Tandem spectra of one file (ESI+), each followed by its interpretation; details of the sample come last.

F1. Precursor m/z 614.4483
87.0446 (8, C4H7O2+), 89.0602 (25, C4H9O2+), 97.0652 (18, C6H9O+), 101.0601 (15, C5H9O2+), 115.0756 (99, C6H11O2+), 117.0912 (100, C6H13O2+), 131.0703 (15), 133.0859 (13), 175.1328 (40, C9H19O3+), 233.1744 (16, C12H25O4+)
ID: Likely formula C30H60O11 ([M+NH4]+, ion C30H64NO11+). Likely class: Organooxygen compounds. A better scan would help confirm this. Estimated probability 0.85. tR 4.6 min.
Structure candidates for C30H60O11 [M+NH4]+, most likely first: CC(O)COC(C)COC(C)COC(C)COC(C)COC(C)COC(C)COC(C)COC(C)COCC1CO1 (in silico): 11% | none of these: 89%

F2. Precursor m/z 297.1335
81.0704 (15, C6H9+), 93.0703 (8, C7H9+), 95.0859 (17, C7H11+), 107.0858 (8, C8H11+), 109.1015 (10, C8H13+), 112.0760 (10), 121.1013 (9, C9H13+), 133.0648 (100, C9H9O+), 134.0681 (11), 145.1011 (13, C11H13+)
ID: Likely formula C15H20O6 ([M+H]+, ion C15H21O6+). Estimated probability 0.74. tR 4.7 min.

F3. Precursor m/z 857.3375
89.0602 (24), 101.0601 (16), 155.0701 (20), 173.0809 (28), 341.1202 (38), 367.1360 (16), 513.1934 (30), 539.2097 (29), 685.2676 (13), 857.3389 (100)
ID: By mass alone: 101.0601 C5H9O2+, 89.0602 C4H9O2+. Commonly read as 89.0602 (polyethylene glycol unit), though other structures fit. tR 4.7 min.

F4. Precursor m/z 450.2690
83.0861 (100, C6H11+), 84.0894 (7), 89.0602 (9, C4H9O2+), 101.0965 (59, C6H13O+), 102.0998 (5), 119.1069 (5, C6H15O2+), 133.0860 (4), 163.0965 (15, C7H15O4+), 263.1852 (5, C13H27O5+), 407.2635 (4, C20H39O8+ (HNCO lost))
ID: Tentative composition C21H40NO9+. tR 4.7 min.

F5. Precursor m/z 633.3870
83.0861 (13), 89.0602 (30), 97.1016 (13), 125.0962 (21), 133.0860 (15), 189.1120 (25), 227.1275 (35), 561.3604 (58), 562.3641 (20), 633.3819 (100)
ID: By mass alone: 125.0962 C8H13O+, 97.1016 C7H13+, 89.0602 C4H9O2+, 83.0861 C6H11+. Commonly read as 89.0602 (polyethylene glycol unit), though other structures fit. tR 4.7 min.

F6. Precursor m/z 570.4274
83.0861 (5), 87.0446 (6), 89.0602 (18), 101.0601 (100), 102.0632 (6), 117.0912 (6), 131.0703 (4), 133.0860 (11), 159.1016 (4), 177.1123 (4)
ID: By mass alone: 117.0912 C6H13O2+, 101.0601 C5H9O2+, 89.0602 C4H9O2+, 87.0446 C4H7O2+. Commonly read as 89.0602 (polyethylene glycol unit), though other structures fit. tR 4.7 min.

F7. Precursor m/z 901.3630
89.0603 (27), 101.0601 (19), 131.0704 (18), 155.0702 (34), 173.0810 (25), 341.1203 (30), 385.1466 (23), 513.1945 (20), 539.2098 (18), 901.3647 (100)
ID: By mass alone: 101.0601 C5H9O2+, 89.0603 C4H9O2+. Commonly read as 89.0603 (polyethylene glycol unit), though other structures fit. tR 4.7 min.

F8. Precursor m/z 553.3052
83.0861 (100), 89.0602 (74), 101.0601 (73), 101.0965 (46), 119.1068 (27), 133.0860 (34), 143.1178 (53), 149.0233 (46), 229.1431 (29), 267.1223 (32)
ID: By mass alone: 119.1068 C6H15O2+, 101.0965 C6H13O+, 101.0601 C5H9O2+, 89.0602 C4H9O2+, 83.0861 C6H11+. Commonly read as 89.0602 (polyethylene glycol unit), though other structures fit. Formula candidates: C27H45N4O6S+ (score 0.12, explains 100%). tR 4.7 min.

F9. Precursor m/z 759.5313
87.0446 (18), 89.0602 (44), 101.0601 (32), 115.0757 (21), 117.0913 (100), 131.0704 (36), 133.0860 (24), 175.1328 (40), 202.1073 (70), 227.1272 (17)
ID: By mass alone: 117.0913 C6H13O2+, 115.0757 C6H11O2+, 101.0601 C5H9O2+, 89.0602 C4H9O2+, 87.0446 C4H7O2+. Commonly read as 89.0602 (polyethylene glycol unit), though other structures fit. tR 4.7 min.

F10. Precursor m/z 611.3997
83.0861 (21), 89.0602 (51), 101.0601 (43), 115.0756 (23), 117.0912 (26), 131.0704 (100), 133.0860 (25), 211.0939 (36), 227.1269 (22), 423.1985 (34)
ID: By mass alone: 117.0912 C6H13O2+, 115.0756 C6H11O2+, 101.0601 C5H9O2+, 89.0602 C4H9O2+, 83.0861 C6H11+. Commonly read as 89.0602 (polyethylene glycol unit), though other structures fit. tR 4.7 min.

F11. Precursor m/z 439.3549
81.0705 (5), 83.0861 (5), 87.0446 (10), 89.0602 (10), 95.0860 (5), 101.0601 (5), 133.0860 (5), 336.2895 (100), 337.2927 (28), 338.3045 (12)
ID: By mass alone: 101.0601 C5H9O2+, 95.0860 C7H11+, 89.0602 C4H9O2+, 87.0446 C4H7O2+, 83.0861 C6H11+. tR 4.7 min.

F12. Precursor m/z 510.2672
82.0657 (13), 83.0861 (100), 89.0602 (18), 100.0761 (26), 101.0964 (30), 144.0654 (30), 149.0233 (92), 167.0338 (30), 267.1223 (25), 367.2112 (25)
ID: By mass alone: 144.0654 C6H10NO3+, 101.0964 C6H13O+, 100.0761 C5H10NO+, 89.0602 C4H9O2+, 83.0861 C6H11+, 82.0657 C5H8N+. Commonly read as 89.0602 (polyethylene glycol unit), though other structures fit. Formula candidates: C24H41NNaO9+ (score 0.22, explains 94%); C19H45NO12P+ (score 0.13, explains 94%). tR 4.8 min.

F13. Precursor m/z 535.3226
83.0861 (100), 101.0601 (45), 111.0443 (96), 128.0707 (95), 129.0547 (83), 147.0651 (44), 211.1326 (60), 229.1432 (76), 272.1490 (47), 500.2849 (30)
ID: By mass alone: 111.0443 C6H7O2+, 101.0601 C5H9O2+, 83.0861 C6H11+. Formula candidates: C25H47N2O10+ (score 0.43, explains 97%). tR 4.8 min.

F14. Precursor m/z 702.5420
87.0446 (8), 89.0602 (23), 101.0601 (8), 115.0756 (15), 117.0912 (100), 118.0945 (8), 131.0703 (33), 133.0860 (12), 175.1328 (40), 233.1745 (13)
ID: By mass alone: 117.0912 C6H13O2+, 115.0756 C6H11O2+, 101.0601 C5H9O2+, 89.0602 C4H9O2+, 87.0446 C4H7O2+. Commonly read as 89.0602 (polyethylene glycol unit), though other structures fit. tR 4.8 min.

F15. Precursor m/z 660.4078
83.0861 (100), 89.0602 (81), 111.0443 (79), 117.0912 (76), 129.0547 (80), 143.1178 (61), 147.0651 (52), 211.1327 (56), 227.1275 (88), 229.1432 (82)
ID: By mass alone: 129.0547 C6H9O3+, 117.0912 C6H13O2+, 111.0443 C6H7O2+, 89.0602 C4H9O2+, 83.0861 C6H11+. Commonly read as 89.0602 (polyethylene glycol unit), though other structures fit. tR 4.8 min.

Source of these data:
Listed for the study as a whole: Homo sapiens, environmental samples
Instrument: Orbitrap (Q-Exactive)
Preparation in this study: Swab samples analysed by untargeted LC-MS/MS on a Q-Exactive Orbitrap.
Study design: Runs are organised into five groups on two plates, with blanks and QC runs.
Material: swab
